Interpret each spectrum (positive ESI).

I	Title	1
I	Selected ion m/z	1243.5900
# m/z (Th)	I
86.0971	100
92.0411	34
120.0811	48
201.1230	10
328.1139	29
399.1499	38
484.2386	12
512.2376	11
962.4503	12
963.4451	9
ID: Low-mass fragments fit 86.0971 C5H12N+. Elutes at 8.8 min.

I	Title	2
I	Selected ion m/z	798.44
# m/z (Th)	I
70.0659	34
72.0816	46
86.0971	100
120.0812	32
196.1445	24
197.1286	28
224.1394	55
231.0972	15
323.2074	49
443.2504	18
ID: Low-mass fragments fit 86.0971 C5H12N+, 72.0816 C4H10N+, 70.0659 C4H8N+. Elutes at 8.9 min.

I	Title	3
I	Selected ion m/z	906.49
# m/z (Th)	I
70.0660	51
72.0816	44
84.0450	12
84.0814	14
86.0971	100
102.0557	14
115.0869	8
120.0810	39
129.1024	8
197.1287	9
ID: Low-mass fragments fit 115.0869 C5H11N2O+, 102.0557 C4H8NO2+, 86.0971 C5H12N+, 84.0814 C5H10N+, 84.0450 C4H6NO+, 72.0816 C4H10N+, 70.0660 C4H8N+. Elutes at 8.8 min.

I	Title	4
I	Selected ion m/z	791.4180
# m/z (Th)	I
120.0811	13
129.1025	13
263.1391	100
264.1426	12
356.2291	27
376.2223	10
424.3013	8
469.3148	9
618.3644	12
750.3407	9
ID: Low-mass fragments fit 129.1025 C6H13N2O+. Elutes at 9.0 min.

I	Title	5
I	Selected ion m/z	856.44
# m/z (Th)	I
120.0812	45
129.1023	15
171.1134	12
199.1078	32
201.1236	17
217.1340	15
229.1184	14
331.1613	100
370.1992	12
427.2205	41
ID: Low-mass fragments fit 171.1134 C8H15N2O2+. Elutes at 8.5 min.

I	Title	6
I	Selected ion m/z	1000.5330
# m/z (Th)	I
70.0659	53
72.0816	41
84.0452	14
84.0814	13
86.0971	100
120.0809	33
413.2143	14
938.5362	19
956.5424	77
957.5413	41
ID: Low-mass fragments fit 86.0971 C5H12N+, 84.0814 C5H10N+, 84.0452 C4H6NO+, 72.0816 C4H10N+, 70.0659 C4H8N+. Elutes at 8.7 min.

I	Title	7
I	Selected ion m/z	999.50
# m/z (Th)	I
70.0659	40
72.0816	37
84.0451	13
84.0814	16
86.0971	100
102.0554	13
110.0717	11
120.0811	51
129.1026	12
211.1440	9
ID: Low-mass fragments fit 129.1026 C6H13N2O+, 110.0717 C5H8N3+, 102.0554 C4H8NO2+, 86.0971 C5H12N+, 84.0814 C5H10N+, 84.0451 C4H6NO+, 72.0816 C4H10N+, 70.0659 C4H8N+. Elutes at 8.9 min.

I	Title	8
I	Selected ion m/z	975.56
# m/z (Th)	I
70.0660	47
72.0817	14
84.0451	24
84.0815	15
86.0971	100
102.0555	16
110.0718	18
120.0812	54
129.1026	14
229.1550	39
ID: Low-mass fragments fit 129.1026 C6H13N2O+, 102.0555 C4H8NO2+, 86.0971 C5H12N+, 84.0815 C5H10N+, 84.0451 C4H6NO+, 72.0817 C4H10N+, 70.0660 C4H8N+. Elutes at 9.0 min.

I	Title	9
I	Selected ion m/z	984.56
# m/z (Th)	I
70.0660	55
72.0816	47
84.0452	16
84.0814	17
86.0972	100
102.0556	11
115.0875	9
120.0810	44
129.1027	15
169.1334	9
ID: Low-mass fragments fit 129.1027 C6H13N2O+, 115.0875 C5H11N2O+, 102.0556 C4H8NO2+, 86.0972 C5H12N+, 84.0814 C5H10N+, 84.0452 C4H6NO+, 72.0816 C4H10N+, 70.0660 C4H8N+. Elutes at 8.3 min.

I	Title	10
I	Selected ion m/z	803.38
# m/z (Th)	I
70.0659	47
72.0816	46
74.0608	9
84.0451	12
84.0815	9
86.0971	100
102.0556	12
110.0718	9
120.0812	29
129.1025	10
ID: Low-mass fragments fit 129.1025 C6H13N2O+, 102.0556 C4H8NO2+, 86.0971 C5H12N+, 84.0815 C5H10N+, 84.0451 C4H6NO+, 74.0608 C3H8NO+, 72.0816 C4H10N+, 70.0659 C4H8N+. Elutes at 8.3 min.

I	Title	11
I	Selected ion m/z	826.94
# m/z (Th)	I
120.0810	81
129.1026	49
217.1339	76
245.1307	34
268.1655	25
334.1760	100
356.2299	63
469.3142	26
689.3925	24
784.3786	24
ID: Low-mass fragments fit 129.1026 C6H13N2O+. Elutes at 8.8 min.

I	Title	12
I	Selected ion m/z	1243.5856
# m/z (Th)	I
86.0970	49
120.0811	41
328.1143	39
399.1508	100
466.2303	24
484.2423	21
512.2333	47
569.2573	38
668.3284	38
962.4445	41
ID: Low-mass fragments fit 86.0970 C5H12N+. Elutes at 8.7 min.

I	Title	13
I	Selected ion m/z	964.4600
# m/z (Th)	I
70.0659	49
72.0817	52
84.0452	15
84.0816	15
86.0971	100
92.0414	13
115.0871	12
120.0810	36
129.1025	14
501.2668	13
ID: Low-mass fragments fit 129.1025 C6H13N2O+, 115.0871 C5H11N2O+, 86.0971 C5H12N+, 84.0816 C5H10N+, 84.0452 C4H6NO+, 72.0817 C4H10N+, 70.0659 C4H8N+. Elutes at 8.3 min.

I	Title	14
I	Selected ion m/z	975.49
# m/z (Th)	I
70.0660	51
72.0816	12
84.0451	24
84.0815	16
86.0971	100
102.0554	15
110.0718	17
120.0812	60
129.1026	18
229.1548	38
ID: Low-mass fragments fit 129.1026 C6H13N2O+, 102.0554 C4H8NO2+, 86.0971 C5H12N+, 84.0815 C5H10N+, 84.0451 C4H6NO+, 72.0816 C4H10N+, 70.0660 C4H8N+. Elutes at 9.0 min.

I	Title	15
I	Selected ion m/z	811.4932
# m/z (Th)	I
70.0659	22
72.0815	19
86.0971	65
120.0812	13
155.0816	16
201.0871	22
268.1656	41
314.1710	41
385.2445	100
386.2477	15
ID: Low-mass fragments fit 86.0971 C5H12N+, 72.0815 C4H10N+, 70.0659 C4H8N+. Elutes at 8.4 min.

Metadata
Sample origin: Nostoc punctiforme
Acquired on: Q Exactive
Study design: Nostoc punctiforme wild type and a pks2 knockout mutant were grown on nitrogen-replete (BG11) and nitrogen-free (BG110) agar. Colonies and surrounding agar were extracted to compare metabolite profiles between mutant and wild type.
Preparation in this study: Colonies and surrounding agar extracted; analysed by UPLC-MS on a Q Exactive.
Strain: ATCC 29133 (PCC 73102)
Genotype: wild type
Title: Nostoc punctiforme ATCC 29133
